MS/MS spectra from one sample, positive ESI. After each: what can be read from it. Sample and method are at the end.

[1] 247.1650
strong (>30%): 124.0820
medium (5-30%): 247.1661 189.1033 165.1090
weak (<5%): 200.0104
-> The ion is C12H19N6+. This scan alone may not settle the call. Some main peaks are unassigned, so the spectrum may be mixed. RT 7.8 min.

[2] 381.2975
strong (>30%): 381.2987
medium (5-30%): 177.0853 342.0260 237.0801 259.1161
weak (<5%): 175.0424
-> The ion is C21H42NaO4+. This ion alone may not settle the call. RT 7.8 min.

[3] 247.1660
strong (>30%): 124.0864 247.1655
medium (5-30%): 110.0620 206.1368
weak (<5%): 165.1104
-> Best ion formula, uncertain: C12H19N6+. This scan alone may not settle the call. (p = 0.83). RT 8.1 min.
Peak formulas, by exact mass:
- 124.0864 = C6H10N3+ (loss of C6H9N3)
- 247.1655 = C12H19N6+ (precursor)

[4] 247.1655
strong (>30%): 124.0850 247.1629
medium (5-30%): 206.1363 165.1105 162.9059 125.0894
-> Best ion formula, uncertain: C12H19N6+. This scan alone may not settle the call. (p = 0.83). RT 8.1 min.
Peak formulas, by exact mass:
- 124.0850 = C6H10N3+ (loss of C6H9N3)
- 247.1629 = C12H19N6+ (precursor)

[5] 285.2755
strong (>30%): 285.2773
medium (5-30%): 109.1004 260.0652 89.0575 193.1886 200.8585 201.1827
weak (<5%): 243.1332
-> Best ion formula, uncertain: C18H37O2+. This scan alone may not settle the call. RT 8.2 min.

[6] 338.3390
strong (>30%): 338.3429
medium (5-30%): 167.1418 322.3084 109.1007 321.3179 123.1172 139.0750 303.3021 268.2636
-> Likely formula C22H43NO ([M+H]+, ion C22H44NO+). (p = 0.74). RT 8.4 min.
Peak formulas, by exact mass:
- 109.1007 = C8H13+
- 123.1172 = C9H15+
- 167.1418 = C11H19O+ (loss of C11H25N)
- 268.2636 = C17H34NO+ (loss of C5H10)
- 303.3021 = C22H39+ (loss of H2O + NH3)
- 322.3084 = C21H40NO+ (loss of CH4)
- 338.3429 = C22H44NO+ (precursor)

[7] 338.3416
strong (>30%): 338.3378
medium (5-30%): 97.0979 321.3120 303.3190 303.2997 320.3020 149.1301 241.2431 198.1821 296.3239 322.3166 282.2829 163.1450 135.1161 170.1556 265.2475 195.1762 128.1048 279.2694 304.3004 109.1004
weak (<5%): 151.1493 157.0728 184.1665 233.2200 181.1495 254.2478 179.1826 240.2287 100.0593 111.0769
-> Best ion formula, uncertain: C22H44NO+. RT 8.4 min.

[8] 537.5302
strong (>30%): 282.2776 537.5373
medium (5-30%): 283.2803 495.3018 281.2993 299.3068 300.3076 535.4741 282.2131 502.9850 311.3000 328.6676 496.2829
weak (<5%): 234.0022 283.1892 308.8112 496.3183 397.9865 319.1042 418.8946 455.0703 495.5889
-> [M+H]+ of C34H68N2O2; a weak lead is N-[2-(hexadecanoylamino)ethyl]hexadecanamide, CCCCCCCCCCCCCCCC(=O)NCCNC(=O)CCCCCCCCCCCCCCC or something close to it. Class: Fatty Acyls. This scan alone may not settle the call. (p = 0.62). RT 8.5 min.
Peak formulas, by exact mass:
- 282.2776 = C18H36NO+
- 299.3068 = C18H39N2O+
- 537.5373 = C34H69N2O2+ (precursor)
Ranked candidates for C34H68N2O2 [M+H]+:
- N-[2-(hexadecanoylamino)ethyl]hexadecanamide, CCCCCCCCCCCCCCCC(=O)NCCNC(=O)CCCCCCCCCCCCCCC 0.62
- none of these 0.38

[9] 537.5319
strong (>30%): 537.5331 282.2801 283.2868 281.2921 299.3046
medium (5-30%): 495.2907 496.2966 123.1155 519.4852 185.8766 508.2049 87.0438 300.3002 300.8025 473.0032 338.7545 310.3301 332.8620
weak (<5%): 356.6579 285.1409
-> [M+H]+ of C34H68N2O2; a weak lead is N-[2-(hexadecanoylamino)ethyl]hexadecanamide, CCCCCCCCCCCCCCCC(=O)NCCNC(=O)CCCCCCCCCCCCCCC or something close to it. (p = 0.62). RT 8.5 min.
Peak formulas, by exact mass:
- 87.0438 = C4H7O2+
- 123.1155 = C9H15+
- 281.2921 = C18H37N2+
- 282.2801 = C18H36NO+
- 299.3046 = C18H39N2O+
- 537.5331 = C34H69N2O2+ (precursor)
Ranked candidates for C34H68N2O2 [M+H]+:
- N-[2-(hexadecanoylamino)ethyl]hexadecanamide, CCCCCCCCCCCCCCCC(=O)NCCNC(=O)CCCCCCCCCCCCCCC 0.62
- none of these 0.38

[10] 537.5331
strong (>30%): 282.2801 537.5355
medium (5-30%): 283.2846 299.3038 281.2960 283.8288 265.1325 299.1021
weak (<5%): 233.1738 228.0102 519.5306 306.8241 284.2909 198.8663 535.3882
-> [M+H]+ of C34H68N2O2; a weak lead is N-[2-(hexadecanoylamino)ethyl]hexadecanamide, CCCCCCCCCCCCCCCC(=O)NCCNC(=O)CCCCCCCCCCCCCCC or something close to it. Class: Fatty Acyls. (p = 0.66). RT 8.5 min.
Peak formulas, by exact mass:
- 281.2960 = C18H37N2+
- 282.2801 = C18H36NO+
- 299.3038 = C18H39N2O+
- 537.5355 = C34H69N2O2+ (precursor)
Ranked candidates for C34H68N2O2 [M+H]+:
- N-[2-(hexadecanoylamino)ethyl]hexadecanamide, CCCCCCCCCCCCCCCC(=O)NCCNC(=O)CCCCCCCCCCCCCCC 0.66
- none of these 0.34

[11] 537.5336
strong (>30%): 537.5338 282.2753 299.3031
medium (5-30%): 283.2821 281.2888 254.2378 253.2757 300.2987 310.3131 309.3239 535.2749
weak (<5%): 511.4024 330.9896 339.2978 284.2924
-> [M+H]+ of C34H68N2O2; a weak lead is N-[2-(hexadecanoylamino)ethyl]hexadecanamide, CCCCCCCCCCCCCCCC(=O)NCCNC(=O)CCCCCCCCCCCCCCC or something close to it. Class: Fatty Acyls. (p = 0.65). RT 8.5 min.
Peak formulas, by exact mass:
- 282.2753 = C18H36NO+
- 284.2924 = C18H38NO+
- 299.3031 = C18H39N2O+
- 309.3239 = C20H41N2+
- 339.2978 = C20H39N2O2+ (loss of C14H30)
- 537.5338 = C34H69N2O2+ (precursor)
Ranked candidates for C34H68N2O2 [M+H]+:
- N-[2-(hexadecanoylamino)ethyl]hexadecanamide, CCCCCCCCCCCCCCCC(=O)NCCNC(=O)CCCCCCCCCCCCCCC 0.65
- none of these 0.35

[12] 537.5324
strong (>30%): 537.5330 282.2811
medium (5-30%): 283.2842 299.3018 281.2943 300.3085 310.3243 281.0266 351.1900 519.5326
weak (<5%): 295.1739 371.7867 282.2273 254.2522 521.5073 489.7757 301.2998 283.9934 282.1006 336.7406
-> [M+H]+ of C34H68N2O2; a weak lead is N-[2-(hexadecanoylamino)ethyl]hexadecanamide, CCCCCCCCCCCCCCCC(=O)NCCNC(=O)CCCCCCCCCCCCCCC or something close to it. Class: Fatty Acyls. (p = 0.65). RT 8.5 min.
Peak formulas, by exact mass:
- 281.2943 = C18H37N2+
- 282.2811 = C18H36NO+
- 299.3018 = C18H39N2O+
- 537.5330 = C34H69N2O2+ (precursor)
Ranked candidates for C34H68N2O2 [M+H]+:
- N-[2-(hexadecanoylamino)ethyl]hexadecanamide, CCCCCCCCCCCCCCCC(=O)NCCNC(=O)CCCCCCCCCCCCCCC 0.65
- none of these 0.35

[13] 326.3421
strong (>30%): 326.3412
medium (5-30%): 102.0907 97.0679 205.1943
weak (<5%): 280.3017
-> Best ion formula, uncertain: C21H44NO+. RT 9.0 min.

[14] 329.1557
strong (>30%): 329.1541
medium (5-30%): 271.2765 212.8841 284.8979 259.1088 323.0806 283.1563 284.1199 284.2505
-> Best ion formula, uncertain: C15H25N2O4S+. This scan alone may not settle the call. RT 9.5 min.

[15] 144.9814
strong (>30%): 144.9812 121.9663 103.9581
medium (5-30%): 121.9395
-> Best ion formula, uncertain: C5H2N2NaS+. This scan alone may not settle the call. Some main peaks are unassigned, so the spectrum may be mixed. RT 9.8 min.

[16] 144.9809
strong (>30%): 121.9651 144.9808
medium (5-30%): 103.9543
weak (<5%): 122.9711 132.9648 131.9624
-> Likely inorganic or metal-containing ion. (p = 0.80). RT 9.9 min.

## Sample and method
Sample origin: Staphylococcus aureus
Acquired on: maXis
Clinical group: atopic dermatitis
Material: bacterial isolate extract
Extract: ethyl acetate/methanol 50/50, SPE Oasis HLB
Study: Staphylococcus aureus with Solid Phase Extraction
Tags: metabolomics, LC-MS
Accession: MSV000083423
